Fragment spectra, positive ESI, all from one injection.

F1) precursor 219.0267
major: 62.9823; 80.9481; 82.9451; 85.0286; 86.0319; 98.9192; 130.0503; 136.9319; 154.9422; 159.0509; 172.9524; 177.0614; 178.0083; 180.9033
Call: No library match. No confident formula. Eluted at 43 s.

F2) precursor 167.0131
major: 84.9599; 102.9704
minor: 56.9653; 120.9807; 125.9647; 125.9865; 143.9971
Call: Likely inorganic or metal-containing ion. Eluted at 419 s.

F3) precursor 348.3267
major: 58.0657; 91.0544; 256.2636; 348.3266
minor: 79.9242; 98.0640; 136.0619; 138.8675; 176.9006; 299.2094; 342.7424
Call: Likely formula C23H42NO ([M]+, ion C23H42NO+). Likely class: Benzene and substituted derivatives. Eluted at 507 s.
Peaks:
58.0657 C3H8N+
91.0544 C7H7+
256.2636 C16H34NO+ (loss of C7H8)
348.3266 C23H42NO+ (precursor)
Possible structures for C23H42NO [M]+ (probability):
CCCCCCCCCCCCC(O)C[N+](C)(C)Cc1ccccc1 (in silico) (0.16)
none of these (0.84)

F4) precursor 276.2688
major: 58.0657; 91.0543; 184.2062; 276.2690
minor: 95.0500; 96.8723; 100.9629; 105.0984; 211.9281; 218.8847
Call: Likely Benzyl-dimethyl-decylammonium, CCCCCCCCCC[N+](C)(C)Cc1ccccc1 or a close isomer (C19H34N, [M]+). Likely class: Benzene and substituted derivatives. Eluted at 526 s.
Peaks:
58.0657 C3H8N+
91.0543 C7H7+ (loss of C12H27N)
184.2062 C12H26N+ (loss of C7H8)
276.2690 C19H34N+ (precursor)
Possible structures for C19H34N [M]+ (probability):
Benzyl-dimethyl-decylammonium, CCCCCCCCCC[N+](C)(C)Cc1ccccc1 (0.75)
none of these (0.25)

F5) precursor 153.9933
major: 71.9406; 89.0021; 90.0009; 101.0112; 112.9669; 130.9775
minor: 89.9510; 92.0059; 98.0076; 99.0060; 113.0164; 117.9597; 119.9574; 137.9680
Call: Likely inorganic or metal-containing ion. A better scan would help confirm this. Eluted at 589 s.

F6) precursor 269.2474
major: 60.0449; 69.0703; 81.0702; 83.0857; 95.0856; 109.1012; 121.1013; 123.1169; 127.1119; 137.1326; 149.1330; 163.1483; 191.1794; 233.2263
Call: Likely formula C17H32O2 ([M+H]+, ion C17H33O2+). Eluted at 674 s.
Peaks:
69.0703 C5H9+
81.0702 C6H9+ (loss of C11H24O2)
83.0857 C6H11+ (loss of C11H22O2)
95.0856 C7H11+ (loss of C10H22O2)
109.1012 C8H13+ (loss of C9H20O2)
121.1013 C9H13+ (loss of C8H20O2)
123.1169 C9H15+ (loss of C8H18O2)
127.1119 C8H15O+ (loss of C9H18O)
137.1326 C10H17+ (loss of C7H16O2)
191.1794 C14H23+ (loss of C3H10O2)
233.2263 C17H29+ (loss of 2 H2O)
Possible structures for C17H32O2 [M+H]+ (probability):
CC(O)CC1C(C)(O)CCC2C(C)(C)CCCC21C (0.16)
none of these (0.84)

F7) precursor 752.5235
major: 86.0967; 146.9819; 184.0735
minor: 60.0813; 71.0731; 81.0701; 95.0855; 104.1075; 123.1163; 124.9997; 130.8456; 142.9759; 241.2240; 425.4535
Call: Ion formula probably C42H75NO8P+. Eluted at 682 s.
Peaks:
86.0967 C5H12N+
184.0735 C5H15NO4P+

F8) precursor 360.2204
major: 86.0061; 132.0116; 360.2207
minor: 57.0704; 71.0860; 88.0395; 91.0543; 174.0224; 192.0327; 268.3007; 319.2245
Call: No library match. Ranked ion formulas (unconfirmed): C18H34NO4S+ (score 0.83, explains 91%). If right, neutral C18H33NO4S, [M+H]+. Assuming C18H34NO4S+: peaks explained: 192.0327 C6H10NO4S+, 132.0116 C4H6NO2S+, 86.0061 C3H4NS+. Eluted at 683 s.

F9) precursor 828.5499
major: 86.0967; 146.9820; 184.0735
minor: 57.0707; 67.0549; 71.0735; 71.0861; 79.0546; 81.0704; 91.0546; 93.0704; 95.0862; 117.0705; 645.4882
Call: Likely the lipid PC 38:6 (C46H80NO8P, [M+Na]+). Eluted at 695 s.
Peaks:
57.0707 C4H9+
67.0549 C5H7+
71.0861 C5H11+
79.0546 C6H7+
81.0704 C6H9+
86.0967 C5H12N+
91.0546 C7H7+
93.0704 C7H9+
95.0862 C7H11+
117.0705 C9H9+
146.9820 C2H5NaO4P+
645.4882 C43H65O4+ (loss of C3H15NNaO4P)

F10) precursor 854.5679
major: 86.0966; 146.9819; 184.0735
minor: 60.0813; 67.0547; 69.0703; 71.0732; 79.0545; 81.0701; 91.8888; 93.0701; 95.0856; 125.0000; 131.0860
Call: Ion formula probably C48H82NNaO8P+. Another ion of the same compound would help confirm this. Eluted at 704 s.
Peaks:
86.0966 C5H12N+
146.9819 C2H5NaO4P+

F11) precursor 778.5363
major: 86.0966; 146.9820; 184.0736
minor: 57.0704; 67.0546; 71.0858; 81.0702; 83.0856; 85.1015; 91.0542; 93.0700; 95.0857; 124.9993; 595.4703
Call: Ion formula probably C42H78NNaO8P+. Likely class: Glycerophospholipids. Eluted at 704 s.
Peaks:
81.0702 C6H9+
86.0966 C5H12N+
91.0542 C7H7+
93.0700 C7H9+
95.0857 C7H11+
146.9820 C2H5NaO4P+

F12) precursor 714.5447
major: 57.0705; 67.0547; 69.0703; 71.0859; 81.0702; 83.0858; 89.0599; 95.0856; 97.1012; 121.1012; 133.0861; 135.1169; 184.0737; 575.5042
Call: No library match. No confident formula. Eluted at 714 s.

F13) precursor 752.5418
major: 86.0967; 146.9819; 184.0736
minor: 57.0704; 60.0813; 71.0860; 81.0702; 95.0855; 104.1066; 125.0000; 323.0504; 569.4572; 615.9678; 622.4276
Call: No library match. Ranked ion formulas (unconfirmed): C37H80NNaO10P+ (score 0.30, explains 73%). Eluted at 714 s.

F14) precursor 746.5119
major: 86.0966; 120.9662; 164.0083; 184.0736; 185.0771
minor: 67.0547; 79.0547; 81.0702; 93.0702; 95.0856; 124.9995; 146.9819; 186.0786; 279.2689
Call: Ion formula probably C41H74NNaO7P+. Eluted at 721 s.
Peaks:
67.0547 C5H7+
79.0547 C6H7+
81.0702 C6H9+
86.0966 C5H12N+
164.0083 C2H8NNaO4P+

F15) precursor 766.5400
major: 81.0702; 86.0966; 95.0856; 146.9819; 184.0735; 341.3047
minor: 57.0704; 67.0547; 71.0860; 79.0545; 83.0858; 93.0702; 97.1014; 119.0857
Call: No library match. No confident formula. Eluted at 724 s.

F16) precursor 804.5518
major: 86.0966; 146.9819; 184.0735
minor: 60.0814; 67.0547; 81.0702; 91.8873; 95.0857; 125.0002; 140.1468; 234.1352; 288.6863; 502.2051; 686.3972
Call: Likely the lipid PC 38:7 (C46H78NO8P, [M+H]+). Eluted at 727 s.
Peaks:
86.0966 C5H12N+
125.0002 C2H6O4P+
184.0735 C5H15NO4P+

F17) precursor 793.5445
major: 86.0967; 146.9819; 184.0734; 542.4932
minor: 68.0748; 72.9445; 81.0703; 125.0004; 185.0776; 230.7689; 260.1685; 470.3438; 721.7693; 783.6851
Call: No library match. No confident formula. Eluted at 728 s.

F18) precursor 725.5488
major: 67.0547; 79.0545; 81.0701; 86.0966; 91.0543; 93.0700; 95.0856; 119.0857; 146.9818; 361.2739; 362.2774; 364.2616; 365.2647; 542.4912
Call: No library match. No confident formula. Eluted at 729 s.

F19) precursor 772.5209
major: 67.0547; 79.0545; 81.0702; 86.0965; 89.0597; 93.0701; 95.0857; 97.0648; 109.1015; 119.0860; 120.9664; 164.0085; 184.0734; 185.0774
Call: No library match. No confident formula. Eluted at 739 s.

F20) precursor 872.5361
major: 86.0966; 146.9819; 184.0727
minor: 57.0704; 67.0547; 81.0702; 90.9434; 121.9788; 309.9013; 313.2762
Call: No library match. No confident formula. Eluted at 752 s.

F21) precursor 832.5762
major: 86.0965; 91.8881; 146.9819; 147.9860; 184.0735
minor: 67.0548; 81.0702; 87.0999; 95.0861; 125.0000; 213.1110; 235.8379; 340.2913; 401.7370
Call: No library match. No confident formula. Eluted at 754 s.

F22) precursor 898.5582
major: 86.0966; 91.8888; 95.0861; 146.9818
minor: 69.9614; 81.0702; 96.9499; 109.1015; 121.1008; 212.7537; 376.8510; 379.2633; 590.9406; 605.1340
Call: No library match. No confident formula. Eluted at 759 s.

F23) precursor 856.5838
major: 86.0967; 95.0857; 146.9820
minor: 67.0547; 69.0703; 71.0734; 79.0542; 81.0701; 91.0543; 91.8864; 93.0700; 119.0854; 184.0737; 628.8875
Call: Likely the lipid PC 40:6 (C48H84NO8P, [M+Na]+). Eluted at 778 s.
Peaks:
67.0547 C5H7+
69.0703 C5H9+
79.0542 C6H7+
81.0701 C6H9+
86.0967 C5H12N+
91.0543 C7H7+
93.0700 C7H9+
95.0857 C7H11+
146.9820 C2H5NaO4P+

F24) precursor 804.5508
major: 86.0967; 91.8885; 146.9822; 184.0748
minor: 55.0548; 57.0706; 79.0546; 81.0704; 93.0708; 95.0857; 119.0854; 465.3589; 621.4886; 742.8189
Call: Likely formula C44H80NO8P ([M+Na]+, ion C44H80NNaO8P+). Likely class: Glycerophospholipids. Eluted at 784 s.
Peaks:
55.0548 C4H7+
57.0706 C4H9+
79.0546 C6H7+
81.0704 C6H9+
86.0967 C5H12N+
93.0708 C7H9+
95.0857 C7H11+
119.0854 C9H11+
146.9822 C2H5NaO4P+
465.3589 C28H49O5+
621.4886 C41H65O4+ (loss of C3H15NNaO4P)

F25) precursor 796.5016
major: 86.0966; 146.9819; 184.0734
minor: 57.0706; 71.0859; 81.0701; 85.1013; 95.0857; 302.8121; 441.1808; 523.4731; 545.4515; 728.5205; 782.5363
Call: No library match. No confident formula. Eluted at 789 s.

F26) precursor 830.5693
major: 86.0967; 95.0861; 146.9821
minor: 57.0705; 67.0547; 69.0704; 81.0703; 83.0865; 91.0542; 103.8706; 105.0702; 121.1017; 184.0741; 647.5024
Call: Likely formula C46H82NO8P ([M+Na]+, ion C46H82NNaO8P+). Likely class: Glycerophospholipids. Eluted at 791 s.
Peaks:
67.0547 C5H7+
69.0704 C5H9+
81.0703 C6H9+
83.0865 C6H11+
86.0967 C5H12N+
91.0542 C7H7+
95.0861 C7H11+
105.0702 C8H9+
121.1017 C9H13+
146.9821 C2H5NaO4P+

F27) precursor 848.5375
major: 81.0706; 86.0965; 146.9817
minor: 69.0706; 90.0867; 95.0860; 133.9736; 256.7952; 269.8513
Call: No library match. No confident formula. Eluted at 800 s.

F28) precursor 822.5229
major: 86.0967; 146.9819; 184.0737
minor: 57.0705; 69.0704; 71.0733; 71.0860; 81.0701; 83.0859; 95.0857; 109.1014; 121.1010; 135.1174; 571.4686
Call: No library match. No confident formula. Eluted at 801 s.

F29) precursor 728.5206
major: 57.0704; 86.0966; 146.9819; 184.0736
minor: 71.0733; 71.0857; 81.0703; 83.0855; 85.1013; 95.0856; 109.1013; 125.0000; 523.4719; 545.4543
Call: Ion formula probably C38H76NNaO8P+. Eluted at 802 s.
Peaks:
57.0704 C4H9+
71.0857 C5H11+
81.0703 C6H9+
85.1013 C6H13+
86.0966 C5H12N+
95.0856 C7H11+
109.1013 C8H13+
146.9819 C2H5NaO4P+
545.4543 C33H62NaO4+ (loss of C5H14NO4P)

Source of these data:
Organism or sample type: Mus musculus
Instrument: Q Exactive
Preparation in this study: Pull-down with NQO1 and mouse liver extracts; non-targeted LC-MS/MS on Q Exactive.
Sample: material: liver extract
Data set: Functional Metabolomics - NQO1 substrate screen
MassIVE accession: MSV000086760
